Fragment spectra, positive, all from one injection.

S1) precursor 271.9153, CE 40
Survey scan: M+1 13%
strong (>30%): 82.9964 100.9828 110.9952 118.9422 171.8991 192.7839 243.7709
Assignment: Reads as inorganic or metal-containing ion. Estimated probability 0.65. RT 4.5 min.

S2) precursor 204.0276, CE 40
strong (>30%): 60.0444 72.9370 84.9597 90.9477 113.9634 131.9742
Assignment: Best ion formula, uncertain: C6H7KN5O+. This ion alone may not settle the call. Some main peaks are unassigned, so the spectrum may be mixed. The spectrum may be mixed. RT 2.6 min.

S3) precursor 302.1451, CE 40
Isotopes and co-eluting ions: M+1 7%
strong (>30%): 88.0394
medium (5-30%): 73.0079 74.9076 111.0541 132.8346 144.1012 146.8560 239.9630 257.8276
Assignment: No confident match or formula. RT 3.0 min.

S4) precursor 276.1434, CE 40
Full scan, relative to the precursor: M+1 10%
strong (>30%): 86.0966 [C5H12N+ loss of C7H10O6] 88.0395 [C3H6NO2+ loss of C9H16O4] 230.1373 258.1342 [C12H20NO5+ loss of H2O] 276.1439 [C12H22NO6+ (precursor)]
medium (5-30%): 60.9100 95.9810 248.7933
Assignment: Likely formula C12H21NO6 ([M+H]+, ion C12H22NO6+). Estimated probability 0.76. RT 3.0 min.

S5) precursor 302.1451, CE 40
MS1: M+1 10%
strong (>30%): 88.0392 [C3H6NO2+]
medium (5-30%): 144.1020 [C7H14NO2+ loss of C4H6N4O3]
weak (<5%): 61.6944 98.7570 180.5214 270.7917
Assignment: Best ion formula, uncertain: C11H20N5O5+. Class: Carboxylic acids and derivatives. Estimated probability 0.77. RT 2.7 min.

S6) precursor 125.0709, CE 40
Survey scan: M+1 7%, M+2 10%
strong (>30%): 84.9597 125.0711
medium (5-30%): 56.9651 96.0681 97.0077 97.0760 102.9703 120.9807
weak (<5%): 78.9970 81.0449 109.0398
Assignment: Likely formula C6H8N2O ([M+H]+, ion C6H9N2O+). Some main peaks are unassigned, so the spectrum may be mixed. RT 1.1 min.

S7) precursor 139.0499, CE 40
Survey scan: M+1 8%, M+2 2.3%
strong (>30%): 93.0446 [C5H5N2+ loss of CH2O2] 116.9662 121.0394 [C6H5N2O+ loss of H2O] 139.0499
medium (5-30%): 74.0963 80.9449 84.9597 95.0602 [C5H7N2+ loss of CO2] 102.9704 111.0381 115.9696 120.0388
weak (<5%): 54.9471 56.9651 66.0341 [C4H4N+ loss of C2H3NO2] 70.9417 98.9552 122.0428
Assignment: Likely formula C6H6N2O2 ([M+H]+, ion C6H7N2O2+). This spectrum alone may not be enough to confirm it. Estimated probability 0.70. RT 2.0 min.
Ranked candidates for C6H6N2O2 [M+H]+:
- 2-aminonicotinic acid, Nc1ncccc1C(=O)O, p=25%
- Urocanic acid, O=C(O)C=Cc1cnc[nH]1, p=8%
- other, p=67%

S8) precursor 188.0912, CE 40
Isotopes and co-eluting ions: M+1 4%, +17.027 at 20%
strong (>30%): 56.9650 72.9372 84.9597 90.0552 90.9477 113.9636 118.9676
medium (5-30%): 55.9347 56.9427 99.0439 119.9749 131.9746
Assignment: Unassigned. RT 2.2 min.

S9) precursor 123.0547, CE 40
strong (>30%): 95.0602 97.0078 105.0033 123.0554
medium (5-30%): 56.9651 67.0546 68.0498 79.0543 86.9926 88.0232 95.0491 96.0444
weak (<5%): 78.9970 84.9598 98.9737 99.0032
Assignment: Best ion formula, uncertain: C6H7N2O+. This spectrum alone may not be enough to confirm it. RT 2.6 min.

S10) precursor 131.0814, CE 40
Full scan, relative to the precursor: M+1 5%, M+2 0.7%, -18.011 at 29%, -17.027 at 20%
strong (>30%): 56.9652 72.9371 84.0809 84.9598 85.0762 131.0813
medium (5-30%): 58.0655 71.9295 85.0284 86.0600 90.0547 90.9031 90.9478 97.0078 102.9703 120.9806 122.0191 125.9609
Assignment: Best ion formula, uncertain: C5H11N2O2+. This ion alone may not settle the call. Some main peaks are unassigned, so the spectrum may be mixed. RT 1.0 min.

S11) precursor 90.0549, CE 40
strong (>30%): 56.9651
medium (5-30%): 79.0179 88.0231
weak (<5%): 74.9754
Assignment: Best ion formula, uncertain: C3H8NO2+. Some main peaks are unassigned, so the spectrum may be mixed. The spectrum may be mixed. RT 2.6 min.

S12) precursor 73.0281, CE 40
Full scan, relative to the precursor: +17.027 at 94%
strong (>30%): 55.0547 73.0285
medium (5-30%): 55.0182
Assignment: Likely formula C3H4O2 ([M+H]+, ion C3H5O2+). RT 2.5 min.

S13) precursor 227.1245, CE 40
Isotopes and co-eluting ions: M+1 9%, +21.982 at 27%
strong (>30%): 114.0661 [C4H8N3O+ loss of C4H7N3O]
medium (5-30%): 131.9740
weak (<5%): 72.9371 86.0709 90.9770 113.9639 115.8615 175.9661 224.1955
Assignment: The ion is C8H15N6O2+. A better scan would help confirm this. Estimated probability 0.97. RT 1.0 min.

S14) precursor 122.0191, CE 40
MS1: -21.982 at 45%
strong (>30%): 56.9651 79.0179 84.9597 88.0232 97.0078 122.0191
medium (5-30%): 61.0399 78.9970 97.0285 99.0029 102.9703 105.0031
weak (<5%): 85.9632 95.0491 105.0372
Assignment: Unassigned. RT 1.4 min.

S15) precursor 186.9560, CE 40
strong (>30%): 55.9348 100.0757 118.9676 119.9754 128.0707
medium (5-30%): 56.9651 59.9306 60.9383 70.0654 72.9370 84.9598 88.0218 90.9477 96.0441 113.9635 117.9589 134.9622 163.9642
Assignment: Reads as inorganic or metal-containing ion. Estimated probability 0.80. The spectrum may be mixed. RT 1.6 min.

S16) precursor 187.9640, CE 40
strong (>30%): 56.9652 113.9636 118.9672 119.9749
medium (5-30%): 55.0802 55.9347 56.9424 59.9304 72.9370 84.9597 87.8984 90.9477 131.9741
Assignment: Reads as inorganic or metal-containing ion. Estimated probability 0.80. The spectrum may be mixed. RT 2.0 min.

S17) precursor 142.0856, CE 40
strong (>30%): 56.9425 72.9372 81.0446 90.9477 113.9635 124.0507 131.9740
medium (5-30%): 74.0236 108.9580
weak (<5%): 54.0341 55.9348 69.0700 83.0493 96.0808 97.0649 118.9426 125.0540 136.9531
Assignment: Best ion formula, uncertain: C7H12NO2+. This ion alone may not settle the call. Some main peaks are unassigned, so the spectrum may be mixed. The spectrum may be mixed. RT 2.2 min.

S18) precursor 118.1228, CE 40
strong (>30%): 72.0808 [C4H10N+ loss of C2H6O]
medium (5-30%): 55.0546 [C4H7+ loss of C2H9NO]
weak (<5%): 73.0843
Assignment: Likely formula C6H15NO ([M+H]+, ion C6H16NO+). Estimated probability 0.75. The spectrum may be mixed. RT 1.1 min.
Ranked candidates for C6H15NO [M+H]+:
- N,N-Diethylethanolamine, CCN(CC)CCO, p=16%
- 1-ethoxypropan-2-yl(methanidyl)azanium, [CH2-][NH2+]C(C)COCC, p=7%
- other, p=77%

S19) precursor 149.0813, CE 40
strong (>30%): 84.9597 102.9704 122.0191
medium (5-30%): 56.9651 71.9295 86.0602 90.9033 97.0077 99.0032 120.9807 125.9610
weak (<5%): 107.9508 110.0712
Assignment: Best ion formula, uncertain: C7H9N4+. This ion alone may not settle the call. Some main peaks are unassigned, so the spectrum may be mixed. The spectrum may be mixed. RT 1.7 min.

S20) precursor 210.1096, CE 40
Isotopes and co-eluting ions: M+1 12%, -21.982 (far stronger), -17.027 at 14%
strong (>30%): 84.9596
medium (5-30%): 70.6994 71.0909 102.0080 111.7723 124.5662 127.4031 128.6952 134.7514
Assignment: The ion is C9H17NNaO3+. This ion alone may not settle the call. Some main peaks are unassigned, so the spectrum may be mixed. RT 3.1 min.

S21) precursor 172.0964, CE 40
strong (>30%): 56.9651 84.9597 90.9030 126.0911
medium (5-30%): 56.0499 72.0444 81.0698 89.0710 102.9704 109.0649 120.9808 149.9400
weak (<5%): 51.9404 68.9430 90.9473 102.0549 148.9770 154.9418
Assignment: The ion is C8H14NO3+. Some main peaks are unassigned, so the spectrum may be mixed. The spectrum may be mixed. RT 1.9 min.

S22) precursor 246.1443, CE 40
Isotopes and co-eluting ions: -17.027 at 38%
strong (>30%): 56.9650 70.0652 [C4H8N+ loss of C6H12N2O4] 84.0809 [C5H10N+ loss of C5H10N2O4] 171.0765 [C7H11N2O3+ loss of C3H9NO]
medium (5-30%): 84.9601 98.0604 [C5H8NO+ loss of C5H12N2O3] 112.0792 125.0713 [C6H9N2O+ loss of C4H11NO3] 154.1438 167.9925 169.9530 201.0557 218.1675
Assignment: Best ion formula, uncertain: C10H20N3O4+. Estimated probability 0.74. RT 1.3 min.

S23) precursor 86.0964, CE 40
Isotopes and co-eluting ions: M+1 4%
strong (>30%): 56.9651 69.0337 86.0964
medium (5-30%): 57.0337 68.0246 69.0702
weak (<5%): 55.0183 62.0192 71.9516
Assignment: The ion is C5H12N+. A better scan would help confirm this. RT 2.7 min.

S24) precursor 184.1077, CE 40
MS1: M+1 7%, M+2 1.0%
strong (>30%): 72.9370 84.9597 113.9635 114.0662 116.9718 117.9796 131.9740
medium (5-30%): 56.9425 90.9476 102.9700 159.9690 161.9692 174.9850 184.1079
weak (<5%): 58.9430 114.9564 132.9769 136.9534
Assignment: Best ion formula, uncertain: C8H14N3O2+. Some main peaks are unassigned, so the spectrum may be mixed. RT 2.7 min.

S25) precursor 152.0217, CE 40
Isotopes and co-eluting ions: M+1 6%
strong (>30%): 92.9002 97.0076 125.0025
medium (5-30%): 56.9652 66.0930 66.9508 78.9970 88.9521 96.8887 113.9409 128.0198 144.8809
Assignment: Best ion formula, uncertain: C4H7KN3O+. This ion alone may not settle the call. Some main peaks are unassigned, so the spectrum may be mixed. RT 1.0 min.

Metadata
Organism or sample type: Canis lupus familiaris
Instrument: Thermo Q Exactive Orbitrap
Sample: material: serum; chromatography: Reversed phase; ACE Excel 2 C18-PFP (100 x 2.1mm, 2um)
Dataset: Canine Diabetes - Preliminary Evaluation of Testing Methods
